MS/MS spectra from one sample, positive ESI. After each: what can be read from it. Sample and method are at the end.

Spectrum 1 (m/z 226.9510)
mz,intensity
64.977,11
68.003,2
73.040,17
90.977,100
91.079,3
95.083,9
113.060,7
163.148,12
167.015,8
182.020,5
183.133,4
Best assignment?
No confident match or formula. It comes off at 4324 s.

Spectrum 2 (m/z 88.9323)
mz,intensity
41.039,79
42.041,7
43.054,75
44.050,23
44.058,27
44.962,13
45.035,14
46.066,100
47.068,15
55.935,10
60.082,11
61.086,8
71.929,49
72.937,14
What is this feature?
Reads as iron adduct ion (FeHO2+). It comes off at 4326 s.

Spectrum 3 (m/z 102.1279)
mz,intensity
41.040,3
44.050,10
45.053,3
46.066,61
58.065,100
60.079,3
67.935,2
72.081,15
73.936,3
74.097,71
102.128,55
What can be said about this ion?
Neutral losses: C2H4 to 74.097, C4H8 to 46.066. Tentatively Triethylamine, CCN(CC)CC or a related isomer (C6H15N, [M+H]+). Class: Organonitrogen compounds. It comes off at 4327 s.
Structure candidates for C6H15N [M+H]+, most likely first: Triethylamine, CCN(CC)CC (0.47) | none of these (0.53)

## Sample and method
Organism or sample type: Homo sapiens
MS platform: 6545 Q-TOF LC/MS
Study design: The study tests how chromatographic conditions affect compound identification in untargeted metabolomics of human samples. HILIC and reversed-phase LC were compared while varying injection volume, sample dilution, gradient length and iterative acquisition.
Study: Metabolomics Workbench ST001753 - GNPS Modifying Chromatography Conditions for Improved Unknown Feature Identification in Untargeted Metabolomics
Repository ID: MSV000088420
